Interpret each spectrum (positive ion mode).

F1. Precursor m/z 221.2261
55.055 90 C4H7+
57.071 154 C4H9+
67.055 382 C5H7+
69.071 169 C5H9+
70.023 151
73.048 473
79.055 116 C6H7+
81.070 581 C6H9+
83.086 129 C6H11+
91.058 999
93.070 113 C7H9+
95.086 638 C7H11+
105.070 150
107.086 120 C8H11+
109.102 260 C8H13+
111.081 83
119.086 109
123.117 87 C9H15+ loss of C7H14
133.101 90
161.096 97
175.148 87
193.159 102
What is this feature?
The ion is C16H29+. tR 0.2 min.

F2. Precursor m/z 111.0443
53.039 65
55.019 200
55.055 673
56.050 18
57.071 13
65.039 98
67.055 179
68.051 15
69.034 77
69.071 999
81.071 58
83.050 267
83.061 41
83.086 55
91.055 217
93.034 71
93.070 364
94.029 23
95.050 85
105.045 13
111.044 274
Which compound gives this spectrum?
Likely formula C6H6O2 ([M+H]+, ion C6H7O2+). tR 0.2 min.

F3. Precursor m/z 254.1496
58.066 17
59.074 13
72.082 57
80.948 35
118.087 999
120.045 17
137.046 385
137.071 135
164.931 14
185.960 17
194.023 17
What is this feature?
By mass alone: 118.087 C5H12NO2+, 72.082 C4H10N+. Formula: undetermined. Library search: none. tR 0.4 min.

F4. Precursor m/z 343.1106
70.066 45 C4H8N+
72.081 16
84.045 12
84.081 18
86.098 11
106.063 14
118.087 17
124.074 39
152.068 32
164.931 67
166.084 18
169.095 999 C6H14N2NaO2+
180.904 23
186.912 23
197.006 39
198.975 11
245.016 43
288.861 21
298.090 113 C11H17NNaO7+ loss of CH3NO
306.868 26
343.111 998 C12H20N2NaO8+ (precursor)
Which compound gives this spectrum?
Likely formula C12H20N2O8 ([M+Na]+, ion C12H20N2NaO8+). Class: Carboxylic acids and derivatives. This ion alone may not settle the call. tR 0.4 min.

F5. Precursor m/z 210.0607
68.998 66 C3HO2+
84.081 68
86.097 62
94.066 55
111.008 101 C5H3O3+ loss of CH9NO4
117.988 69
122.060 66
129.019 999 C5H5O4+ loss of CH7NO3
136.931 67
139.003 285
146.019 244
147.029 535 C5H7O5+ loss of CH5NO2
147.063 59
151.087 176
154.942 144
156.998 64
157.013 328 C6H5O5+ loss of 2 H2O + NH3
172.953 486
175.024 155 C6H7O6+ loss of H2O + NH3
186.930 68
186.968 90
190.963 127
What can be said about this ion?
The ion is C6H12NO7+. A better scan would help confirm this. tR 0.4 min.
Possible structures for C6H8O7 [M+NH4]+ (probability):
  48% Citric acid, O=C(O)CC(O)(CC(=O)O)C(=O)O
  52% other

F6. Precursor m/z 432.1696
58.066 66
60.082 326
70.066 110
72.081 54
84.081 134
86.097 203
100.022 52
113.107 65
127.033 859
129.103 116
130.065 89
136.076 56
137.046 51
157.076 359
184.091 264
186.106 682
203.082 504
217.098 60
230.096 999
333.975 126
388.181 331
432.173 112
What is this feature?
By mass alone: 157.076 C10H9N2+, 130.065 C9H8N+, 113.107 C6H13N2+, 86.097 C5H12N+, 84.081 C5H10N+, 72.081 C4H10N+, 70.066 C4H8N+, 60.082 C3H10N+, 58.066 C3H8N+. Commonly read as 86.097 (leucine or isoleucine immonium), though other structures fit. Ranked ion formulas (unconfirmed): C20H26N5O4S+, score 0.14. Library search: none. tR 0.5 min.

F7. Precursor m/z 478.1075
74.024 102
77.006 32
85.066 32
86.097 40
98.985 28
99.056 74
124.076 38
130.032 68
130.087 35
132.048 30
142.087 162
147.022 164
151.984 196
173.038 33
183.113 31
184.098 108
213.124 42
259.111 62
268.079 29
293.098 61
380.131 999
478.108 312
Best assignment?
By mass alone: 99.056 C4H7N2O+, 74.024 C2H4NO2+. Formula: undetermined. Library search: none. tR 0.5 min.

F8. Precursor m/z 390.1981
60.056 171
70.066 876 C4H8N+
72.082 50 C4H10N+
84.081 44 C5H10N+
86.097 142 C5H12N+
100.051 154 C3H6N3O+
112.088 47 C5H10N3+
116.071 293 C5H10NO2+
130.098 62 C5H12N3O+
132.102 41 C6H14NO2+
143.119 46 C7H15N2O+
152.082 76 C7H10N3O+
158.093 60 C6H12N3O2+
175.119 999 C6H15N4O2+
196.071 42
198.087 83 C8H12N3O3+
215.114 38
241.093 36
259.104 46 C9H15N4O5+
268.891 45
346.209 279 C14H28N5O5+ loss of CO2
372.188 78 C15H26N5O6+ loss of H2O
Annotation?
Best ion formula, uncertain: C15H28N5O7+. tR 0.6 min.

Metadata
Organism or sample type: Mus musculus
Instrument: Q Exactive Plus
Preparation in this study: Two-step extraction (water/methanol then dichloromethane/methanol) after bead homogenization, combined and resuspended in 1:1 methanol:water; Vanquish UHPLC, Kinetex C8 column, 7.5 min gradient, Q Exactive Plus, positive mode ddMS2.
This injection: material: lung tissue; latitude and longitude as deposited: 35.19 N, 97.44 W; health: influenza; method: C8 reverse phase, positive polarity, ddMS2, Q Exactive Plus; treatment: influenza A virus infection; extract: methanol-water then dichloromethane-methanol
Study: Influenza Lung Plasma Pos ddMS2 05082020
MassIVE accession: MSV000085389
